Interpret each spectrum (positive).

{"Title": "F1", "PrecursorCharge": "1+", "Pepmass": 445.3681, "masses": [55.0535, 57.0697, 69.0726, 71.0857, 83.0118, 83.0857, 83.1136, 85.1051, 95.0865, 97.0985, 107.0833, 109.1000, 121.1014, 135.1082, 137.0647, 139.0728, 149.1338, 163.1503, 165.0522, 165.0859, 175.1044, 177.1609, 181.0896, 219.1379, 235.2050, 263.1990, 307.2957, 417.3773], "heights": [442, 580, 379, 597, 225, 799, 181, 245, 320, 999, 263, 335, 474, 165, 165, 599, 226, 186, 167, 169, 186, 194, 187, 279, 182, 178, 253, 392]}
Tentative composition C29H49O3+. Much of the strong signal is not assigned to this ion. Retention time: 317 s.

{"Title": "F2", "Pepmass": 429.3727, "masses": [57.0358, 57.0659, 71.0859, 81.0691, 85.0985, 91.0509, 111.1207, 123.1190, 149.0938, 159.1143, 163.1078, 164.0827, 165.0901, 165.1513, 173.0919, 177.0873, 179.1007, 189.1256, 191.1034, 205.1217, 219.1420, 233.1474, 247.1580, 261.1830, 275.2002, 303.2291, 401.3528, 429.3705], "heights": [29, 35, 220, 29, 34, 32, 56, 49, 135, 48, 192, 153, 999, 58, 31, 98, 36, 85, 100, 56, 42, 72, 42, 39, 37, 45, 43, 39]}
Formula candidates: C29H49O2+ (40% of fragment height). Low-mass fragments fit 71.0859 C5H11+. Retention time: 318 s.

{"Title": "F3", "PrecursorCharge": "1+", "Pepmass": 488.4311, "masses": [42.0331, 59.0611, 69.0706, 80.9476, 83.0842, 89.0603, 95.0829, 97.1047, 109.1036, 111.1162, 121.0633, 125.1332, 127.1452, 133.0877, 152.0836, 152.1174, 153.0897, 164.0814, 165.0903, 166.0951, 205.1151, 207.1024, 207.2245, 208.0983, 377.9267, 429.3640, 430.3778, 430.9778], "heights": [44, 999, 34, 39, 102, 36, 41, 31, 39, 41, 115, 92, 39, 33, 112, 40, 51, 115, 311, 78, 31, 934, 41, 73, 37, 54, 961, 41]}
Low-mass fragments fit 125.1332 C9H17+, 59.0611 C2H7N2+. Retention time: 319 s.

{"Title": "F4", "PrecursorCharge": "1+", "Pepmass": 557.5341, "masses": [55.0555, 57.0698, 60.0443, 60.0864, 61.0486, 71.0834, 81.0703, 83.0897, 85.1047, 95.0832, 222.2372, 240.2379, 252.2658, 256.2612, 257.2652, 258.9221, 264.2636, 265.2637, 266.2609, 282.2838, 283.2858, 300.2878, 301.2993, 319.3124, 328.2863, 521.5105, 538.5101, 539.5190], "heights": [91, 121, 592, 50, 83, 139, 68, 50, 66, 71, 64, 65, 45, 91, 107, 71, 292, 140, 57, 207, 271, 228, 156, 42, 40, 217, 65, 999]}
Neutral losses: H2O to 539.5190, 2 H2O to 521.5105. Low-mass fragments fit 81.0703 C6H9+, 60.0443 C2H6NO+, 57.0698 C4H9+. Retention time: 319 s.

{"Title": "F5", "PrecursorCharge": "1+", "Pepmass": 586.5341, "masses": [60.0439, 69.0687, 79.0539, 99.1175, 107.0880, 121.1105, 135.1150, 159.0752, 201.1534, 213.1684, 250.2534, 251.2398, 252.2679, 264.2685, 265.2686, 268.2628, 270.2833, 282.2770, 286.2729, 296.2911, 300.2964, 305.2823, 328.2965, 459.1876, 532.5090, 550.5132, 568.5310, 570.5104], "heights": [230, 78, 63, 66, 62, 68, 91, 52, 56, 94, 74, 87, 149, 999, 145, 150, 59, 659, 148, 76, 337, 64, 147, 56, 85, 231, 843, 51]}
Neutral losses: 2 H2O to 550.5132. Low-mass fragments fit 99.1175 C7H15+, 79.0539 C6H7+, 69.0687 C5H9+, 60.0439 C2H6NO+. Retention time: 323 s.

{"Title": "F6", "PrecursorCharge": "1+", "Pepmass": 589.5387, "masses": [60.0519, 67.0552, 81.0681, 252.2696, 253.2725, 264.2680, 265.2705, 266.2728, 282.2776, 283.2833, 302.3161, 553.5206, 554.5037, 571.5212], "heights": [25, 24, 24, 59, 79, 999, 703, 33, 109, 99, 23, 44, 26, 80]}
Likely the lipid Cer 38:4;O2 (C38H69NO3, [M+H]+). What was isolated is the M+1 isotope of that ion. Retention time: 328 s.

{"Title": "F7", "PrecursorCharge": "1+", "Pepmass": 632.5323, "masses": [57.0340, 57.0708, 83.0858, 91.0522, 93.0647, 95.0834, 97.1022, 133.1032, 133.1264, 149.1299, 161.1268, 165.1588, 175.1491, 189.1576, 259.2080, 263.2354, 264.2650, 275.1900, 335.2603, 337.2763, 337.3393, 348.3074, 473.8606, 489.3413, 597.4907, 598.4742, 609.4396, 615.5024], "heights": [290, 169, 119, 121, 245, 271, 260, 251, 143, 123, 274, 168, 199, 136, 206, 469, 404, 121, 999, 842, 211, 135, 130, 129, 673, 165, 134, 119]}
Neutral losses: NH3 to 615.5024, H2O + NH3 to 597.4907. Low-mass fragments fit 83.0858 C6H11+, 57.0708 C4H9+, 57.0340 C3H5O+. Retention time: 332 s.

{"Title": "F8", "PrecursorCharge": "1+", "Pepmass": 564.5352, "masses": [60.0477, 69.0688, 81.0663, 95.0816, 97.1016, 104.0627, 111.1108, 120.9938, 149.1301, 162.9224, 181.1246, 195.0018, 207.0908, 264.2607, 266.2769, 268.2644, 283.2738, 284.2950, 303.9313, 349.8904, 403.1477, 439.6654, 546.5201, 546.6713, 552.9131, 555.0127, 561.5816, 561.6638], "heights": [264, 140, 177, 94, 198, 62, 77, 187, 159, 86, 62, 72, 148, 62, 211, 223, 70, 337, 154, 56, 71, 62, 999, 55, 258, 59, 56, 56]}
Likely the lipid Cer 36:2;O2 (C36H69NO3, [M+H]+). Retention time: 333 s.
Peak assignments: 546.5201 C36H68NO2+ (loss of H2O); 284.2950 C18H38NO+; 268.2644 C17H34NO+; 97.1016 C7H13+; 69.0688 C5H9+

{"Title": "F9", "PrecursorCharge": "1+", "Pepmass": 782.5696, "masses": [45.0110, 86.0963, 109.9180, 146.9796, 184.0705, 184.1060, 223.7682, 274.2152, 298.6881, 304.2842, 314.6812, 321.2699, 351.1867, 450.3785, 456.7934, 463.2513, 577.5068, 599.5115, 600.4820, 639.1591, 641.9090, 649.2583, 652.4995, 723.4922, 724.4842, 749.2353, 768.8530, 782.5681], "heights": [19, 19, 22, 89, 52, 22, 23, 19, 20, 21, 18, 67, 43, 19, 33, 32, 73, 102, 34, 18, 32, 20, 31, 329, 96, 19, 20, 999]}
Likely the lipid PC O-34:2;O (C42H82NO8P, [M+Na]+). Retention time: 335 s.
Peak assignments: 782.5681 precursor; 724.4842 C38H72NNaO8P+ (loss of C4H10); 723.4922 C39H73NaO8P+ (loss of C3H9N); 652.4995 C36H72NNaO5P+; 304.2842 C17H38NO3+; 86.0963 C5H12N+

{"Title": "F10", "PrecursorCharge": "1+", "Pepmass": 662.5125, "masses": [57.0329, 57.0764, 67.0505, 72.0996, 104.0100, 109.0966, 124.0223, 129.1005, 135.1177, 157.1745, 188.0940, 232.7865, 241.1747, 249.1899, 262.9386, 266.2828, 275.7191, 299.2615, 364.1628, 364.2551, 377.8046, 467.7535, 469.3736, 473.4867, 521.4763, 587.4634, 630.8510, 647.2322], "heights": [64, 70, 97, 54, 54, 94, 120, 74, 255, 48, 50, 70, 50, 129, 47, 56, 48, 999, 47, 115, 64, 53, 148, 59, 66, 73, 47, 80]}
Likely the lipid PE O-31:1 (C36H72NO7P, [M+H]+). Retention time: 335 s.
Peak assignments: 299.2615 C21H33N+•; 266.2828 C18H36N+; 57.0329 C3H5O+

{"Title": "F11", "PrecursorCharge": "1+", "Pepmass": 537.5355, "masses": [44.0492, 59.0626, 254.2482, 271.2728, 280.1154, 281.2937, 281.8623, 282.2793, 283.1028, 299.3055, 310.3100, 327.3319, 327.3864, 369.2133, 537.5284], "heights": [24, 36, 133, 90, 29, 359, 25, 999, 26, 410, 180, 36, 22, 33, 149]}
[M+H]+ of C34H68N2O2; a weak lead is N-[2-(hexadecanoylamino)ethyl]hexadecanamide, CCCCCCCCCCCCCCCC(=O)NCCNC(=O)CCCCCCCCCCCCCCC or something close to it. Retention time: 357 s.
Ranked candidates for C34H68N2O2 [M+H]+: N-[2-(hexadecanoylamino)ethyl]hexadecanamide, CCCCCCCCCCCCCCCC(=O)NCCNC(=O)CCCCCCCCCCCCCCC 0.56; CCCCCCCCCCCCCCCCCC(=O)NCCNC(=O)CCCCCCCCCCCCC (in silico) 0.04; something else 0.40
Peak assignments: 537.5284 precursor; 310.3100 C20H40NO+; 299.3055 C18H39N2O+; 282.2793 C18H36NO+; 281.2937 C18H37N2+; 271.2728 C16H35N2O+; 254.2482 C16H32NO+

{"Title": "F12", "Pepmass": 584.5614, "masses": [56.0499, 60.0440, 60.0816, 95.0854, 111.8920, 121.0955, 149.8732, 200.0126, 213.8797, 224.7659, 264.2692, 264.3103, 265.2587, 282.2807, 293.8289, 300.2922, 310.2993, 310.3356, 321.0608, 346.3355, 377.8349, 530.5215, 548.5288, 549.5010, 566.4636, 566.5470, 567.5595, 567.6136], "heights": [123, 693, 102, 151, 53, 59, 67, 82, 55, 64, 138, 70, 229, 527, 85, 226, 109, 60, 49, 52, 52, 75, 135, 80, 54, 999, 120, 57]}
Tentatively the lipid Cer 36:0;O3 (C36H73NO4, [M+H]+). Retention time: 364 s.
Peak assignments: 566.5470 C36H72NO3+ (loss of H2O); 264.2692 C18H34N+; 95.0854 C7H11+; 60.0816 C3H10N+; 60.0440 C2H6NO+; 56.0499 C3H6N+

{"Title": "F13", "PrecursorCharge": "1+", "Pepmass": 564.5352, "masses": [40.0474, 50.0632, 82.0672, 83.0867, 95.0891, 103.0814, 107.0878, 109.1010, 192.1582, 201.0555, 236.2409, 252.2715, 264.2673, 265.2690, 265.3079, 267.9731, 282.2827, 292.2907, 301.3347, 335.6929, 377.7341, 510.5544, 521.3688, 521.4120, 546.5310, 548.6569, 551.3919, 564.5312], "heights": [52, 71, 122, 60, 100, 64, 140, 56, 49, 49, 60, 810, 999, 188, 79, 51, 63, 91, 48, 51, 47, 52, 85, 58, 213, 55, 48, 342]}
C36H70NO3+; most likely C36H69NO3 as [M+H]+. No structure assigned. Retention time: 366 s.

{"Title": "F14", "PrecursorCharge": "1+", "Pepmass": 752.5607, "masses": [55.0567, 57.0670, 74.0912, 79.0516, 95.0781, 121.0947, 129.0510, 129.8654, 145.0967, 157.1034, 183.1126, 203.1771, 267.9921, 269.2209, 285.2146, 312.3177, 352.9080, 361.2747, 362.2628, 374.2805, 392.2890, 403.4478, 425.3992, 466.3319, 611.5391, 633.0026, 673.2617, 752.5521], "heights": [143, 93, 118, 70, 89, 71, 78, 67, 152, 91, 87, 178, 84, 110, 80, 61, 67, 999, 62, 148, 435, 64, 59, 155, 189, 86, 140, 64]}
Likely the lipid PE O-38:5 (C43H78NO7P, [M+H]+). Retention time: 369 s.
Peak assignments: 752.5521 precursor; 611.5391 C41H71O3+; 425.3992 C27H53O3+; 392.2890 C20H43NO4P+; 374.2805 C20H41NO3P+; 361.2747 C23H37O3+

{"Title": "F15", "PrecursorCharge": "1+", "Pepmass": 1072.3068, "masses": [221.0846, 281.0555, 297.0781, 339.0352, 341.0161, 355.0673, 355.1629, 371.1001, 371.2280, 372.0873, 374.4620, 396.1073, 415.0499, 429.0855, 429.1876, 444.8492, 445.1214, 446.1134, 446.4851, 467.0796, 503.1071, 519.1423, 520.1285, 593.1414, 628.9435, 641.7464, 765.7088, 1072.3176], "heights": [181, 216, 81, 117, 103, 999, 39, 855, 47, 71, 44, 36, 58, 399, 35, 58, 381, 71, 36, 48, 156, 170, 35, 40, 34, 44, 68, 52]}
Reads as siloxane background ion. Retention time: 375 s.

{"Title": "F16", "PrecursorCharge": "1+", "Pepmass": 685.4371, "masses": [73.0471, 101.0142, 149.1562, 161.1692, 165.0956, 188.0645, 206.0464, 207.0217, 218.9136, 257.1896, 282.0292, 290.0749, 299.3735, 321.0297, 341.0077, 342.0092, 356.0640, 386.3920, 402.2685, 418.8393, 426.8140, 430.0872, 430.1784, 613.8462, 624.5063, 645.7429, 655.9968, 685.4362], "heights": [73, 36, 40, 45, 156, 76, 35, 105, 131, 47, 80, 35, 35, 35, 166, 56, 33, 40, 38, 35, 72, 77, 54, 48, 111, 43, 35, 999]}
The ion is C42H63NaO4P+. Another ion of the same compound would help confirm this. Retention time: 377 s.

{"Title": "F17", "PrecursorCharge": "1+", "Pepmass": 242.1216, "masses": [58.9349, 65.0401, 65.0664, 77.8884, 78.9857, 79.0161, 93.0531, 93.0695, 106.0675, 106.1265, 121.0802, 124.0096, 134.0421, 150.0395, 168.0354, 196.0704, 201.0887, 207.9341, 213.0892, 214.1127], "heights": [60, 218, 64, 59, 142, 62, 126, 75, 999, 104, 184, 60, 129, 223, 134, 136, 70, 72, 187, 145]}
Tentative composition C12H20NO2S+. Much of the strong signal is not assigned to this ion. Retention time: 379 s.

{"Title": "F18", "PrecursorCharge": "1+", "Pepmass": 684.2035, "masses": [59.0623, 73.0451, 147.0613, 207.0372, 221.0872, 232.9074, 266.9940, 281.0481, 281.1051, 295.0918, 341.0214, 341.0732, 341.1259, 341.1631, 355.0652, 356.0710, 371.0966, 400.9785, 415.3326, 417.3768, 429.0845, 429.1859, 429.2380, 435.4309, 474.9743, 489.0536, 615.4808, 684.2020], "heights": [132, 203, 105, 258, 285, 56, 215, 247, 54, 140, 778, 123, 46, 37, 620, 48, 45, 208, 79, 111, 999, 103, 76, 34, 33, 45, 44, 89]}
Reads as siloxane background ion. Retention time: 380 s.

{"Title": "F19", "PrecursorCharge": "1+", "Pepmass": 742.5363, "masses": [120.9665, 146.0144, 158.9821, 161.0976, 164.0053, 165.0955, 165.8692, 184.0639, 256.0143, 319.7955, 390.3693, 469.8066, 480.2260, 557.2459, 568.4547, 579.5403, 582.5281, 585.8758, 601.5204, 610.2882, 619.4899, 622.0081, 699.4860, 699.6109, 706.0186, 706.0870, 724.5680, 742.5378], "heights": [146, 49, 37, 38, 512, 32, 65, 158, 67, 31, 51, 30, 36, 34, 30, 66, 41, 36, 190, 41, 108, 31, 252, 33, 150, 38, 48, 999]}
The ion is C39H78NNaO8P+. Retention time: 382 s.

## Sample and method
Organism or sample type: Canis lupus familiaris
Method: LC-QTOF CSH column, positive mode, MS/MS
Material: colon contents (pooled)
Title: Metabolomics Workbench ST000328 - GNPS - Primary metabolites at different points along dog gastrointestinal tract (CSH chromatography)
Accession: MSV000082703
